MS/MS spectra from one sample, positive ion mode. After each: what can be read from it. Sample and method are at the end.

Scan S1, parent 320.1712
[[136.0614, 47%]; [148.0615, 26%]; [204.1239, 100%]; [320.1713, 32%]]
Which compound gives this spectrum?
Fragments: 204.1239 C10H14N5+, 148.0615 C6H6N5+, 136.0614 C5H6N5+. C15H22N5O3+; most likely C15H21N5O3 as [M+H]+. No structure assigned. (p = 0.99). Collision energy 28.
Structure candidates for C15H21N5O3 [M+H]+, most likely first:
  CC(C)=CCNc1ncnc2c1ncn2C1CC(O)C(CO)O1: 0.30
  5  -Deoxy-deoxyzeatin riboside, CC(C)=CCNc1ncnc2c1ncn2C1OC(C)C(O)C1O: 0.04
  something else: 0.66

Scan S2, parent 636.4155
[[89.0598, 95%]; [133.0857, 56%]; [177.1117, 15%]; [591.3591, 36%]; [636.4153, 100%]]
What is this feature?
Tentative composition C28H62NO14+. This spectrum alone may not be enough to confirm it. (p = 0.64). Collision energy 28.
Structure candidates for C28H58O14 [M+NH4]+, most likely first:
  COCCOCCOCCOCCOCCOCCOCCOCCOCCOCCOCCOCCOCCOC: 0.26
  something else: 0.74

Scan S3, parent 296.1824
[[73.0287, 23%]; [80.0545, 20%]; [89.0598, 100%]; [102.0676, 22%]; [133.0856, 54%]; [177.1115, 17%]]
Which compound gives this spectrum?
Low-mass fragments fit 133.0856 C6H13O3+, 89.0598 C4H9O2+, 73.0287 C3H5O2+. Collision energy 28.

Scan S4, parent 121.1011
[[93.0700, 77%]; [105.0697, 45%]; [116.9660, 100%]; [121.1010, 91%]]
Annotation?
Ion formula C9H13+; adduct and structure open. (p = 1.00). Collision energy 28.

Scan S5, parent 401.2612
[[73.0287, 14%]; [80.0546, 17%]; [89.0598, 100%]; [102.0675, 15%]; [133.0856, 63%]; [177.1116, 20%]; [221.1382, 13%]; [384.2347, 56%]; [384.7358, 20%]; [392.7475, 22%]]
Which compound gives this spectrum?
Ranked ion formulas (unconfirmed): C18H38N2NaO6+ (score 0.40, explains 76%). Mass differences fit NH3 to 384.2347. Low-mass fragments fit 133.0856 C6H13O3+, 89.0598 C4H9O2+, 73.0287 C3H5O2+. Collision energy 28.

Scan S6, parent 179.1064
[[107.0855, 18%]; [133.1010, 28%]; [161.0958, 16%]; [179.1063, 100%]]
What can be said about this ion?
Assigned ions: 161.0958 C11H13O+, 133.1010 C10H13+, 107.0855 C8H11+. C11H15O2+; most likely C11H14O2 as [M+H]+. No structure assigned. (p = 0.86). Collision energy 28.

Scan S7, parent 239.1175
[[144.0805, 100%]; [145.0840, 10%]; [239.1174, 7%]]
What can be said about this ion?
Tentative composition C15H15N2O+. (p = 0.62). Collision energy 28.
Structure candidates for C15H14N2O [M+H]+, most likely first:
  O=c1ccccn1CCc1c[nH]c2ccccc12 (in silico): 0.11
  1-[2-(1H-indol-3-yl)ethyl]pyrrole-2-carbaldehyde, O=Cc1cccn1CCc1c[nH]c2ccccc12: 0.05
  something else: 0.84

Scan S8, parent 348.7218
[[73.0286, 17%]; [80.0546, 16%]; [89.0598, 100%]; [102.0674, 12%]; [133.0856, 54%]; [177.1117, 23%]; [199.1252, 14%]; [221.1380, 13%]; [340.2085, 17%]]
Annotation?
Low-mass fragments fit 133.0856 C6H13O3+, 89.0598 C4H9O2+, 73.0286 C3H5O2+. Collision energy 28.

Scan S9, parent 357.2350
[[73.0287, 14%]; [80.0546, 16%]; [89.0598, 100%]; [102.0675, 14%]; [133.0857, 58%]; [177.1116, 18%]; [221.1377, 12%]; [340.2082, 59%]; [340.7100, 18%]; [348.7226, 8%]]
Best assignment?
Mass differences fit NH3 to 340.2082. Low-mass fragments fit 133.0857 C6H13O3+, 89.0598 C4H9O2+, 73.0287 C3H5O2+. Collision energy 28.

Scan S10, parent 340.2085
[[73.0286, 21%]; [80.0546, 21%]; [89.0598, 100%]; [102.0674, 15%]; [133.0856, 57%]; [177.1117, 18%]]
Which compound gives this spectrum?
Low-mass fragments fit 133.0856 C6H13O3+, 89.0598 C4H9O2+, 73.0286 C3H5O2+. Collision energy 28.

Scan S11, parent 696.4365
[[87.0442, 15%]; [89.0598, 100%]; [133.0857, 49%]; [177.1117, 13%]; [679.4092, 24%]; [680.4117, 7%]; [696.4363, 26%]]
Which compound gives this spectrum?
Likely HO-PEG15-OH, OCCOCCOCCOCCOCCOCCOCCOCCOCCOCCOCCOCCOCCOCCOCCO (C30H62O16, [M+NH4]+). (p = 0.88). Collision energy 28.
Structure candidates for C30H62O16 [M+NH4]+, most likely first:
  HO-PEG15-OH, OCCOCCOCCOCCOCCOCCOCCOCCOCCOCCOCCOCCOCCOCCOCCO: 0.88
  something else: 0.12

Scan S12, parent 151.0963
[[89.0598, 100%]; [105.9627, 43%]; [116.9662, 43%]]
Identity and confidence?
C6H15O4+; most likely C6H14O4 as [M+H]+. No structure assigned. (p = 0.95). Collision energy 28.
Structure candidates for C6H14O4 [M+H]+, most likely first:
  Triethylene glycol, OCCOCCOCCO: 0.41
  something else: 0.59

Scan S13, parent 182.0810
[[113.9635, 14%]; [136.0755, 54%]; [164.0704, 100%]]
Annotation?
C9H12NO3+; most likely C9H11NO3 as [M+H]+. No structure assigned. (p = 0.87). Collision energy 28.
Structure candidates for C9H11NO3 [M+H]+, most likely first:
  Tyrosine, NC(Cc1ccc(O)cc1)C(=O)O: 0.13
  something else: 0.87

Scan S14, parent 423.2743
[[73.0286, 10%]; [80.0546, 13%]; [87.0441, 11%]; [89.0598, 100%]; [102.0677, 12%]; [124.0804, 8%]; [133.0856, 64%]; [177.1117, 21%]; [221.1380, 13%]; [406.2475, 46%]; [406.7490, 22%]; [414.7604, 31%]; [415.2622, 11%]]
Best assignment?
Mass differences fit NH3 to 406.2475. Low-mass fragments fit 133.0856 C6H13O3+, 89.0598 C4H9O2+, 87.0441 C4H7O2+, 73.0286 C3H5O2+. Collision energy 28.

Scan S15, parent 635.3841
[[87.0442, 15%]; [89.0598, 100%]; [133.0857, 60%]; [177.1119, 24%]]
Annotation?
Assigned ions: 177.1119 C8H17O4+, 133.0857 C6H13O3+, 89.0598 C4H9O2+, 87.0442 C4H7O2+. Likely HO-PEG14-OH, OCCOCCOCCOCCOCCOCCOCCOCCOCCOCCOCCOCCOCCOCCO (C28H58O15, [M+H]+). (p = 0.83). Collision energy 28.
Structure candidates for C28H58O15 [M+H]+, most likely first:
  HO-PEG14-OH, OCCOCCOCCOCCOCCOCCOCCOCCOCCOCCOCCOCCOCCOCCO: 0.83
  something else: 0.17

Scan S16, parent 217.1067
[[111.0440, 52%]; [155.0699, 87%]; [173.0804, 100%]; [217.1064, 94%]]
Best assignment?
Tentative composition C10H17O5+. This spectrum alone may not be enough to confirm it. (p = 0.77). Collision energy 28.
Structure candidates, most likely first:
  bis(2-hydroxyethyl) hexanedioate, O=C(CCCCC(=O)OCCO)OCCO as [M+H-H2O]+: 0.10
  Lactone G (AA-DEG), O=C1CCCCC(=O)OCCOCCO1 as [M+H]+: 0.10
  6-[2-(2-hydroxyethoxy)ethoxy]-6-oxohexanoic acid, O=C(O)CCCCC(=O)OCCOCCO as [M+H-H2O]+: 0.07
  something else: 0.73

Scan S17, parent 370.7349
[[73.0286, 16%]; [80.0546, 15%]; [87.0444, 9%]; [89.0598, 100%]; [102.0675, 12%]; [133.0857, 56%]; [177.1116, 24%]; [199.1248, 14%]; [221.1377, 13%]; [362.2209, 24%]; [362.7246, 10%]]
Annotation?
Low-mass fragments fit 133.0857 C6H13O3+, 89.0598 C4H9O2+, 87.0444 C4H7O2+, 73.0286 C3H5O2+. Collision energy 28.

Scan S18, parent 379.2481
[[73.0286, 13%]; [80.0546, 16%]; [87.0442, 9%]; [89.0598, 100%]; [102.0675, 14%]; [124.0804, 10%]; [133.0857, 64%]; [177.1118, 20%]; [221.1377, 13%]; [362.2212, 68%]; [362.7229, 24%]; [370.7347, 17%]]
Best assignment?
Tentative composition C22H35O5+. This scan alone may not settle the call. (p = 0.73). Collision energy 28.

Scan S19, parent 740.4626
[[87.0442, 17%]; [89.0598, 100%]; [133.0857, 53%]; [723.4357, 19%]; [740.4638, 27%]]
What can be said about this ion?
Likely HO-PEG16-OH, OCCOCCOCCOCCOCCOCCOCCOCCOCCOCCOCCOCCOCCOCCOCCOCCO (C32H66O17, [M+NH4]+). (p = 0.82). Collision energy 28.
Structure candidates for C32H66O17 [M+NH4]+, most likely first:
  HO-PEG16-OH, OCCOCCOCCOCCOCCOCCOCCOCCOCCOCCOCCOCCOCCOCCOCCOCCO: 0.82
  something else: 0.18
